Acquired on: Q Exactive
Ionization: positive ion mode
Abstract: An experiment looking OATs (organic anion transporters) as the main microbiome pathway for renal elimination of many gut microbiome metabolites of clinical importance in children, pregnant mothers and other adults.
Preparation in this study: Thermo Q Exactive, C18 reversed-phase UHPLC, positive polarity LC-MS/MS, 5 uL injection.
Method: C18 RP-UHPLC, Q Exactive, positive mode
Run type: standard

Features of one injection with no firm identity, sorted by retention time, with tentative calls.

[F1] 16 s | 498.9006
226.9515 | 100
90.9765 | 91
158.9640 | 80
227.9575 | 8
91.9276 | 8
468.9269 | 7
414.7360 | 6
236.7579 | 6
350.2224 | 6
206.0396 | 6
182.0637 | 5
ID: Reads as salt cluster ion (C7H3O10F6Na6+).

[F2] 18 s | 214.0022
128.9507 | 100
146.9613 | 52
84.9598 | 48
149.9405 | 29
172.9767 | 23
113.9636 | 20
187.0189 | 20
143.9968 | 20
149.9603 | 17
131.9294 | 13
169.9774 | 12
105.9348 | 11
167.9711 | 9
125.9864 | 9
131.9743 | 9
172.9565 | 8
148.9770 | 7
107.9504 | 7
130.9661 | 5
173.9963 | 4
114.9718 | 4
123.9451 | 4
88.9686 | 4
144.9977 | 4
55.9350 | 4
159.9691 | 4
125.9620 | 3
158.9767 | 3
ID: Likely inorganic or metal-containing ion.

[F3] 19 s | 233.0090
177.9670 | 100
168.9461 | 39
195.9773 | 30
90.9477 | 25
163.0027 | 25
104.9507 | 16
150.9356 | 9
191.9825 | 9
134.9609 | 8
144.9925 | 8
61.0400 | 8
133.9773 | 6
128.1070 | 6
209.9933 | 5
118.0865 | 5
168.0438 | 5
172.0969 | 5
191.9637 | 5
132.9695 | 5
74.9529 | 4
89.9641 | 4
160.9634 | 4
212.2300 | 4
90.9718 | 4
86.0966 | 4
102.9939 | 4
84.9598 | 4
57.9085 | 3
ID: Likely inorganic or metal-containing ion.

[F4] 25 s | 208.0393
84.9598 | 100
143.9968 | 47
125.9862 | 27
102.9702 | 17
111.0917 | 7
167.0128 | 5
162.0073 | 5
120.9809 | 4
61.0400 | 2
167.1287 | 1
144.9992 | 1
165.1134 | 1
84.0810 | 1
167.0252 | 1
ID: Reads as calcium adduct ion (CaC7H10N3O2+).

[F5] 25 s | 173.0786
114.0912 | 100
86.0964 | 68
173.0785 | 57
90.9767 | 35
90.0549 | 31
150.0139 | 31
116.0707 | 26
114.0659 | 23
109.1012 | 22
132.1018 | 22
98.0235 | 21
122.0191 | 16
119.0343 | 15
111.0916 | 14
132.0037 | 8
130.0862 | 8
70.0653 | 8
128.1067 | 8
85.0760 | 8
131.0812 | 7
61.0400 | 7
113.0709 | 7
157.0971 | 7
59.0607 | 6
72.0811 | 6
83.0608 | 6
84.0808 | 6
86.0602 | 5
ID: No confident formula. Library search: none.

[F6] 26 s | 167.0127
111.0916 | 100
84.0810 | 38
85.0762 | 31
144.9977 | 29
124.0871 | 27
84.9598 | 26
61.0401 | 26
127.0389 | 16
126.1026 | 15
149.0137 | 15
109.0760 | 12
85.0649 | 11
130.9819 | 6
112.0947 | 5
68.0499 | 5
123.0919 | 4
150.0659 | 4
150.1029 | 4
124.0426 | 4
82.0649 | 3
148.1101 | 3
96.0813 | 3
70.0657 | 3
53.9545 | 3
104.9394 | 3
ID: Likely inorganic or metal-containing ion. This scan alone may not settle the call.

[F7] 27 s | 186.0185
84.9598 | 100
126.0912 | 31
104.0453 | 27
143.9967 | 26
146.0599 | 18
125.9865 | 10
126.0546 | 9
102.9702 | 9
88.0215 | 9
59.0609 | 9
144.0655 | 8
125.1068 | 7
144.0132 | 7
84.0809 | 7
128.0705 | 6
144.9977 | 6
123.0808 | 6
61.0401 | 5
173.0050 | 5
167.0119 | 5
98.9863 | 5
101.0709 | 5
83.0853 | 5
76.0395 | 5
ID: Reads as calcium adduct ion (CaC4H8N3O3+).

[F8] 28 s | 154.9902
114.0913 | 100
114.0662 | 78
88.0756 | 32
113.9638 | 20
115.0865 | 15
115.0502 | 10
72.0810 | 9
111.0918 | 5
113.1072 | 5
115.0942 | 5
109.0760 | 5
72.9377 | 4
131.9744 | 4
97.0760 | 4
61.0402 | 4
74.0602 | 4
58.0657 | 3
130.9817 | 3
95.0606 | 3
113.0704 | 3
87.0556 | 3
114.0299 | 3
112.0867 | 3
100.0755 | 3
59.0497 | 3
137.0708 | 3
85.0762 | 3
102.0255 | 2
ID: Reads as iron adduct ion (FeC4H7N2O+). This scan alone may not settle the call.

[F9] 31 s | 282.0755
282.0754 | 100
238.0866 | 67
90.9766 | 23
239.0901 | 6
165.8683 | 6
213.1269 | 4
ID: Likely formula C16H11NO4 ([M+H]+, ion C16H12NO4+). This scan alone may not settle the call.
Annotated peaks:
- 282.0754 C16H12NO4+ (precursor)
- 238.0866 C15H12NO2+ loss of CO2

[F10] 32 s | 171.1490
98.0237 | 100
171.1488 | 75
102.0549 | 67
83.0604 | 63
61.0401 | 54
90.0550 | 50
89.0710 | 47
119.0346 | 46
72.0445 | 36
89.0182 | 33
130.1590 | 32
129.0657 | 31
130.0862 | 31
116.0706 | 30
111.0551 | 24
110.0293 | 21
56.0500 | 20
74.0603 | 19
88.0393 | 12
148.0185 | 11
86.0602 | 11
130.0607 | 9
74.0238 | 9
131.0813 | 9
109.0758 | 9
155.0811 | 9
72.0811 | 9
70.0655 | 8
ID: Best ion formula, uncertain: C9H19N2O+. This scan alone may not settle the call. Some main peaks are unassigned, so the spectrum may be mixed.

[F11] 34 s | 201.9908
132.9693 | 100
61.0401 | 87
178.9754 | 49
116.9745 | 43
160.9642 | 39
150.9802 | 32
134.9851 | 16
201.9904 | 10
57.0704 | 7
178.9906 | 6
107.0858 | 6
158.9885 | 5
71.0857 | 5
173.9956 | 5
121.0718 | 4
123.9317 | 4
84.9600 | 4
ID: No confident formula. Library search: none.

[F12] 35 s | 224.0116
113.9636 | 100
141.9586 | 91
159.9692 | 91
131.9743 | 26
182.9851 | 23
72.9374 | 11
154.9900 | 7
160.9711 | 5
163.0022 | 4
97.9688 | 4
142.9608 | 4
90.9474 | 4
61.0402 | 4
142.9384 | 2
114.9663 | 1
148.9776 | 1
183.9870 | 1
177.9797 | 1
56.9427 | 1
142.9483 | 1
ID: Likely inorganic or metal-containing ion.

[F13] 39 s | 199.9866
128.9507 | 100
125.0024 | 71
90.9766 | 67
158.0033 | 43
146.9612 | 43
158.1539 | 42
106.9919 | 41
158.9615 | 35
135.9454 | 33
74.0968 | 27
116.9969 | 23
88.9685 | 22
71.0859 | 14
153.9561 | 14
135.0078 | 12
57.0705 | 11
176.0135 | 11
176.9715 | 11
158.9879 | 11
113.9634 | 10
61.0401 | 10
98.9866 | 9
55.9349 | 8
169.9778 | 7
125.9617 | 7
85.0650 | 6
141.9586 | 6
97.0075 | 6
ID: Likely inorganic or metal-containing ion.

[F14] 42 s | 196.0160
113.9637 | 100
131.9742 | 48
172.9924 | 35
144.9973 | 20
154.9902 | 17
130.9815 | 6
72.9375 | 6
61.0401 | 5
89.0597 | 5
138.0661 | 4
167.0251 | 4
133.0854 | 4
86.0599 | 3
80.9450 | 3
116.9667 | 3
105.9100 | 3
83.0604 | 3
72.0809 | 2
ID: Likely metal adduct ion.

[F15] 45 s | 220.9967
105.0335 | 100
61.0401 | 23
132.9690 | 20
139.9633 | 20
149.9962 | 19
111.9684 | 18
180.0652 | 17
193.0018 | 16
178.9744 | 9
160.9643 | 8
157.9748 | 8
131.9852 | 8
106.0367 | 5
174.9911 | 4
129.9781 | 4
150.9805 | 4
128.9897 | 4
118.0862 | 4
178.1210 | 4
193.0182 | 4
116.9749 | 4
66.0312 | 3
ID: Reads as iron adduct ion (FeC3H9N4O4+).
